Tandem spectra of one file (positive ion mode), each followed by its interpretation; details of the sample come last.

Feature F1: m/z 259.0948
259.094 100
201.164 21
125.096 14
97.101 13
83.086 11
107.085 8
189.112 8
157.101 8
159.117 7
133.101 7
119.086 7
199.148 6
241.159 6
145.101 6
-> Fragments with one fitting formula: 159.117 C12H15+, 157.101 C12H13+, 145.101 C11H13+, 133.101 C10H13+, 125.096 C8H13O+, 119.086 C9H11+, 107.085 C8H11+, 97.101 C7H13+, 83.086 C6H11+. No confident formula. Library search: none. Retention time: 3.7 min.

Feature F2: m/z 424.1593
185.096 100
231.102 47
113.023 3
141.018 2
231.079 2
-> Tentatively Naproxen Glucuronide, COc1ccc2cc(C(C)C(=O)OC3OC(C(=O)O)C(O)C(O)C3O)ccc2c1 or a related isomer (C20H22O9, [M+NH4]+). Estimated probability 0.67. Retention time: 3.8 min.
Peaks:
- 185.096 C13H13O+
- 231.102 C14H15O3+
Chance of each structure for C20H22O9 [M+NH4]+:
- 67% Naproxen Glucuronide, COc1ccc2cc(C(C)C(=O)OC3OC(C(=O)O)C(O)C(O)C3O)ccc2c1
- 33% none of these

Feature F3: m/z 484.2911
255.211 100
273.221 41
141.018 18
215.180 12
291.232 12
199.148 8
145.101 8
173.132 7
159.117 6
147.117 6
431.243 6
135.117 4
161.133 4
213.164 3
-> Likely Androsterone glucuronide, CC12CCC3C(CCC4CC(OC5OC(C(=O)O)C(O)C(O)C5O)CCC43C)C1CCC2=O or a close isomer (C25H38O8, [M+NH4]+). Estimated probability 0.75. Retention time: 4.3 min.
Peaks:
- 135.117 C10H15+
- 141.018 C6H5O4+
- 145.101 C11H13+
- 147.117 C11H15+
- 159.117 C12H15+
- 173.132 C13H17+
- 199.148 C15H19+
- 215.180 C16H23+
- 255.211 C19H27+
- 273.221 C19H29O+
- 291.232 C19H31O2+
- 431.243 C25H35O6+ (loss of 2 H2O + NH3)
Chance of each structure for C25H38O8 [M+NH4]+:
- 75% Androsterone glucuronide, CC12CCC3C(CCC4CC(OC5OC(C(=O)O)C(O)C(O)C5O)CCC43C)C1CCC2=O
- 5% 5alpha-dihydrotestosterone 17-O-(beta-glucuronate), CC12CCC(=O)CC1CCC1C2CCC2(C)C(OC3OC(C(=O)O)C(O)C(O)C3O)CCC12
- 20% none of these

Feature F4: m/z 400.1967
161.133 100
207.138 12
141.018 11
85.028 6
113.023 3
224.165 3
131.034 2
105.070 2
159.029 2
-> Likely CC(C)Cc1ccc(C(C)C(=O)OC2OC(C(=O)O)C(O)C(O)C2O)cc1 or a close isomer (C19H26O8, [M+NH4]+). Likely class: Organooxygen compounds. Estimated probability 0.71. Retention time: 4.4 min.
Peaks:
- 85.028 C4H5O2+
- 141.018 C6H5O4+
- 161.133 C12H17+
- 207.138 C13H19O2+
Chance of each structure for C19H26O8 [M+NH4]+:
- 71% CC(C)Cc1ccc(C(C)C(=O)OC2OC(C(=O)O)C(O)C(O)C2O)cc1
- 29% none of these

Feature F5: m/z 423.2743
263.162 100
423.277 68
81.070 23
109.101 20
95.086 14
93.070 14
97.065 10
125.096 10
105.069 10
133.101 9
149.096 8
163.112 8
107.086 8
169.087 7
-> Fragments with one fitting formula: 163.112 C11H15O+, 149.096 C10H13O+, 133.101 C10H13+, 125.096 C8H13O+, 109.101 C8H13+, 107.086 C8H11+, 105.069 C8H9+, 97.065 C6H9O+, 95.086 C7H11+, 93.070 C7H9+, 81.070 C6H9+. No confident formula. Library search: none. Retention time: 5.2 min.

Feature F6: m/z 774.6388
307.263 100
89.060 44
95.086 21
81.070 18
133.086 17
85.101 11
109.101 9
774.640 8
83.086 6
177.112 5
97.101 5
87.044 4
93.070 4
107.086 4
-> Fragments with one fitting formula: 133.086 C6H13O3+, 109.101 C8H13+, 95.086 C7H11+, 89.060 C4H9O2+, 85.101 C6H13+, 83.086 C6H11+, 81.070 C6H9+. Often a marker: 133.086 (polyethylene glycol unit), 89.060 (polyethylene glycol unit); isomers are possible. No confident formula. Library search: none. Retention time: 7.4 min.

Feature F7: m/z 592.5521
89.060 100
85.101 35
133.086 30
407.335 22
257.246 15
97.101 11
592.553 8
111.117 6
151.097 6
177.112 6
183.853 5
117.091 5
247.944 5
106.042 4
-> C34H74NO6+; most likely C34H70O6 as [M+NH4]+. No structure assigned. Estimated probability 0.70. Retention time: 7.9 min.
Peaks:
- 85.101 C6H13+
- 97.101 C7H13+
- 111.117 C8H15+
- 117.091 C6H13O2+
- 151.097 C6H15O4+
- 592.553 precursor
Chance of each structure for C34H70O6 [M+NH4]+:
- 29% CCCCCCCCCCCCOCCOCCOCCOCCOCCOCCCCCCCCCCCC
- 71% none of these

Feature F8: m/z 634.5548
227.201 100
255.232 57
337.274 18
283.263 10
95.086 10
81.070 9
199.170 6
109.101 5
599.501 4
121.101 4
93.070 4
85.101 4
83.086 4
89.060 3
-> Fragments with one fitting formula: 109.101 C8H13+, 95.086 C7H11+, 81.070 C6H9+. No confident formula. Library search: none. Retention time: 7.9 min.

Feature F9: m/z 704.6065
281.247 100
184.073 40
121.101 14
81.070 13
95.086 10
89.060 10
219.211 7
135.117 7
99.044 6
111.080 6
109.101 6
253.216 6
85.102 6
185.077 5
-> Fragments with one fitting formula: 135.117 C10H15+, 121.101 C9H13+, 111.080 C7H11O+, 109.101 C8H13+, 99.044 C5H7O2+, 95.086 C7H11+, 89.060 C4H9O2+, 85.102 C6H13+, 81.070 C6H9+. No confident formula. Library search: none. Retention time: 8.1 min.

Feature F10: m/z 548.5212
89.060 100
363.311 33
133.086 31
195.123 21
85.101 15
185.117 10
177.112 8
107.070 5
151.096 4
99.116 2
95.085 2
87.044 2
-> Fragments with one fitting formula: 133.086 C6H13O3+, 89.060 C4H9O2+, 85.101 C6H13+. Often a marker: 133.086 (polyethylene glycol unit), 89.060 (polyethylene glycol unit); isomers are possible. No confident formula. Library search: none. Retention time: 8.2 min.

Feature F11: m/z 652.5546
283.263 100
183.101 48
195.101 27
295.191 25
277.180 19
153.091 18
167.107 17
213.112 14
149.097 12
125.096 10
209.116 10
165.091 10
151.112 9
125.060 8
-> Fragments with one fitting formula: 151.112 C10H15O+, 149.097 C10H13O+, 125.096 C8H13O+, 125.060 C7H9O2+. No confident formula. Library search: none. Retention time: 8.4 min.

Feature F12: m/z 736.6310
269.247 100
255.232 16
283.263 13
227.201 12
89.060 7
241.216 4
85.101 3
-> Tentative composition C41H86NO9+. Estimated probability 0.58. Retention time: 8.4 min.
Peaks:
- 227.201 C14H27O2+
- 241.216 C15H29O2+
- 255.232 C16H31O2+
- 269.247 C17H33O2+
- 283.263 C18H35O2+
Chance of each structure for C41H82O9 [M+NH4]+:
- 16% CCCCCCCCCCCCCOCCOCCOCCOCCOCCOCCOCCOC(=O)CCCCCCCCCCCCC (in silico)
- 84% none of these

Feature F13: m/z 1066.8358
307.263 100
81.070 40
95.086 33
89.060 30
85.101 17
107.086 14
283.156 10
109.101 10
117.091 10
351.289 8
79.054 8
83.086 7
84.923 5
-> Fragments with one fitting formula: 109.101 C8H13+, 107.086 C8H11+, 95.086 C7H11+, 89.060 C4H9O2+, 85.101 C6H13+, 83.086 C6H11+, 81.070 C6H9+, 79.054 C6H7+. Often a marker: 89.060 (polyethylene glycol unit); isomers are possible. No confident formula. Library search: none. Retention time: 8.6 min.

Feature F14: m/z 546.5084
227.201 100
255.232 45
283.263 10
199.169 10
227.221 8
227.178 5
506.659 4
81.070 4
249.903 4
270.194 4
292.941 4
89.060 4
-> C32H68NO5+; most likely C32H64O5 as [M+NH4]+. No structure assigned. Likely class: Fatty Acyls. Estimated probability 0.86. Retention time: 8.6 min.
Peaks:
- 199.169 C12H23O2+
- 227.201 C14H27O2+
- 255.232 C16H31O2+
- 283.263 C18H35O2+
Chance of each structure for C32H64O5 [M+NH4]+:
- 11% 2-[2-(2-tetradecoxyethoxy)ethoxy]ethyl dodecanoate, CCCCCCCCCCCCCCOCCOCCOCCOC(=O)CCCCCCCCCCC
- 8% CCCCCCCCCCCCCC(=O)OCCOCCOCCOCCCCCCCCCCCC (in silico)
- 4% CCCCCCCCCCCCCCCCCCCCCCCCCC(=O)OCCOCCOCCO (in silico)
- 77% none of these

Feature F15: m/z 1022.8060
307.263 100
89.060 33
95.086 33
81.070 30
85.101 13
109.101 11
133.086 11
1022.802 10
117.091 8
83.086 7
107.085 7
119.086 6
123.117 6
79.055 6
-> Fragments with one fitting formula: 133.086 C6H13O3+, 123.117 C9H15+, 119.086 C9H11+, 117.091 C6H13O2+, 109.101 C8H13+, 107.085 C8H11+, 95.086 C7H11+, 89.060 C4H9O2+, 85.101 C6H13+, 83.086 C6H11+, 81.070 C6H9+, 79.055 C6H7+. Often a marker: 89.060 (polyethylene glycol unit); isomers are possible. No confident formula. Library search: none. Retention time: 8.7 min.

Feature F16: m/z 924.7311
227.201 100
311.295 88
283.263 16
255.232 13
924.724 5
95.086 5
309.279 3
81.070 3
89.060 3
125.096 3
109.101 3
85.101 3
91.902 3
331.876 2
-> Tentatively CCCCCCCCCCCCCCCCCC(=O)OCCOCCOCCOCCOCCOCCOCCOCCOCCOCCOC(=O)CCCCCCCCCCC or a related isomer (C50H98O13, [M+NH4]+). Estimated probability 0.64. Retention time: 8.7 min.
Peaks:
- 95.086 C7H11+
- 227.201 C14H27O2+
- 255.232 C16H31O2+
- 283.263 C18H35O2+
- 311.295 C20H39O2+
- 924.724 precursor
Chance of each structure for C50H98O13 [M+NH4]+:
- 64% CCCCCCCCCCCCCCCCCC(=O)OCCOCCOCCOCCOCCOCCOCCOCCOCCOCCOC(=O)CCCCCCCCCCC
- 36% none of these

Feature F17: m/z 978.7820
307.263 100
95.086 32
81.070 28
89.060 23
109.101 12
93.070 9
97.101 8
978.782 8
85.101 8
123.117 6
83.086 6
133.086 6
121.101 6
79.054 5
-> Fragments with one fitting formula: 133.086 C6H13O3+, 123.117 C9H15+, 121.101 C9H13+, 109.101 C8H13+, 97.101 C7H13+, 95.086 C7H11+, 93.070 C7H9+, 89.060 C4H9O2+, 85.101 C6H13+, 83.086 C6H11+, 81.070 C6H9+. Often a marker: 89.060 (polyethylene glycol unit); isomers are possible. No confident formula. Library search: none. Retention time: 8.8 min.

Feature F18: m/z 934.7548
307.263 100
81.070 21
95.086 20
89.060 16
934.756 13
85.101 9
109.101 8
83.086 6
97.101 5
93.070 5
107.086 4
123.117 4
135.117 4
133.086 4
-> Fragments with one fitting formula: 109.101 C8H13+, 97.101 C7H13+, 95.086 C7H11+, 89.060 C4H9O2+, 85.101 C6H13+, 83.086 C6H11+, 81.070 C6H9+. Often a marker: 89.060 (polyethylene glycol unit); isomers are possible. No confident formula. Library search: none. Retention time: 8.8 min.

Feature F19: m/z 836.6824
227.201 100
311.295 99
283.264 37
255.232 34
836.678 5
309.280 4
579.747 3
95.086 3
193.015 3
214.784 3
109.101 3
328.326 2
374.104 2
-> Tentatively CCCCCCCCCCCCCCCCCC(=O)OCCOCCOCCOCCOCCOCCOCCOCCOC(=O)CCCCCCCCCCC or a related isomer (C46H90O11, [M+NH4]+). Estimated probability 0.50. Retention time: 8.8 min.
Peaks:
- 227.201 C14H27O2+
- 255.232 C16H31O2+
- 283.264 C18H35O2+
- 309.280 C20H37O2+
- 311.295 C20H39O2+
- 836.678 precursor
Chance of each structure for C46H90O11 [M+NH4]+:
- 50% CCCCCCCCCCCCCCCCCC(=O)OCCOCCOCCOCCOCCOCCOCCOCCOC(=O)CCCCCCCCCCC
- 50% none of these

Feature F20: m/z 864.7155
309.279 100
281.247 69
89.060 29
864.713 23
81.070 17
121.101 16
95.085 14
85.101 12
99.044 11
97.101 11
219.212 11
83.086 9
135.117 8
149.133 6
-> Fragments with one fitting formula: 149.133 C11H17+, 135.117 C10H15+, 121.101 C9H13+, 99.044 C5H7O2+, 97.101 C7H13+, 95.085 C7H11+, 89.060 C4H9O2+, 85.101 C6H13+, 83.086 C6H11+, 81.070 C6H9+. Often a marker: 89.060 (polyethylene glycol unit); isomers are possible. No confident formula. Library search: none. Retention time: 8.9 min.

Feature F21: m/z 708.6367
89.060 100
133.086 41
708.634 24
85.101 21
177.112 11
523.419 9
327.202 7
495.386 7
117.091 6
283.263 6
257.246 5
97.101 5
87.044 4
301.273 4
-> Tentative composition C40H86NO8+. Estimated probability 0.66. Retention time: 8.9 min.
Peaks:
- 85.101 C6H13+
- 87.044 C4H7O2+
- 97.101 C7H13+
- 117.091 C6H13O2+
- 283.263 C18H35O2+
- 327.202 C14H31O8+
- 523.419 C28H59O8+
- 708.634 precursor
Chance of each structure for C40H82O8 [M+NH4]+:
- 18% CCCCCCCCCCCCCCCCCCCCCCCCCCOCCOCCOCCOCCOCCOCCOCCO (in silico)
- 82% none of these

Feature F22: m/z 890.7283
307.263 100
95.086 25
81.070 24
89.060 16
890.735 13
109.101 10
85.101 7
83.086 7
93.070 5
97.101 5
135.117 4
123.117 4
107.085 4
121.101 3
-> Fragments with one fitting formula: 109.101 C8H13+, 95.086 C7H11+, 93.070 C7H9+, 89.060 C4H9O2+, 85.101 C6H13+, 83.086 C6H11+, 81.070 C6H9+. Often a marker: 89.060 (polyethylene glycol unit); isomers are possible. No confident formula. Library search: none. Retention time: 8.9 min.

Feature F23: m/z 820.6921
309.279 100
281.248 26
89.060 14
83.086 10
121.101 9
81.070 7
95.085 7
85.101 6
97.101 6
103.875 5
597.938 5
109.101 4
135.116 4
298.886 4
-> Fragments with one fitting formula: 121.101 C9H13+, 97.101 C7H13+, 95.085 C7H11+, 89.060 C4H9O2+, 85.101 C6H13+, 83.086 C6H11+, 81.070 C6H9+. No confident formula. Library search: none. Retention time: 9.0 min.

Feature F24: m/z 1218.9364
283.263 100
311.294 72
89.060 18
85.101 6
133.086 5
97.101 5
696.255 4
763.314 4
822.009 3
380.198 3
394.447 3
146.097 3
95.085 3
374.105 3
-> Fragments with one fitting formula: 133.086 C6H13O3+, 97.101 C7H13+, 89.060 C4H9O2+, 85.101 C6H13+. Often a marker: 89.060 (polyethylene glycol unit); isomers are possible. No confident formula. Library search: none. Retention time: 9.0 min.

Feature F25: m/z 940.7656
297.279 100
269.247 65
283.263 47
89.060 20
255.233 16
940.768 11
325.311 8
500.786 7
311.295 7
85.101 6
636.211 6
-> Fragments with one fitting formula: 89.060 C4H9O2+, 85.101 C6H13+. Often a marker: 89.060 (polyethylene glycol unit); isomers are possible. No confident formula. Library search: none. Retention time: 9.0 min.

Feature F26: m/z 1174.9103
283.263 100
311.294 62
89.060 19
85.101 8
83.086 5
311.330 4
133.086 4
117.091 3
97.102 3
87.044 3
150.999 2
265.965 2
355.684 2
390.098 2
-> Fragments with one fitting formula: 89.060 C4H9O2+, 85.101 C6H13+. Often a marker: 89.060 (polyethylene glycol unit); isomers are possible. No confident formula. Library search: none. Retention time: 9.1 min.

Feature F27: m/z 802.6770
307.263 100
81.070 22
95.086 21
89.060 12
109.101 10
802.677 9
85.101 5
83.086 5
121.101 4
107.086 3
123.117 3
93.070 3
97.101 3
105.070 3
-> Fragments with one fitting formula: 109.101 C8H13+, 95.086 C7H11+, 89.060 C4H9O2+, 85.101 C6H13+, 81.070 C6H9+. No confident formula. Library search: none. Retention time: 9.1 min.

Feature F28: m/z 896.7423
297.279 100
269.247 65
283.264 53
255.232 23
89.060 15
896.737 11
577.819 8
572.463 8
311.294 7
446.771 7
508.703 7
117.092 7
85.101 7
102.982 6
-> Fragments with one fitting formula: 117.092 C6H13O2+, 89.060 C4H9O2+, 85.101 C6H13+. Often a marker: 89.060 (polyethylene glycol unit); isomers are possible. No confident formula. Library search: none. Retention time: 9.1 min.

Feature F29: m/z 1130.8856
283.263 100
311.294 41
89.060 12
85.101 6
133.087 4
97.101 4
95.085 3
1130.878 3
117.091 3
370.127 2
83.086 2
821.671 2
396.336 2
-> Fragments with one fitting formula: 89.060 C4H9O2+, 85.101 C6H13+. No confident formula. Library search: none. Retention time: 9.2 min.

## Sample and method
Source given for the study: Homo sapiens
Instrument: Q Exactive
Study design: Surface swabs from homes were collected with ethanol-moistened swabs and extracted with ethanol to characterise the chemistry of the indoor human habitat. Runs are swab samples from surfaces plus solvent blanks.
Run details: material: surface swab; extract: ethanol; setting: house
Project: Homechem LCMS data
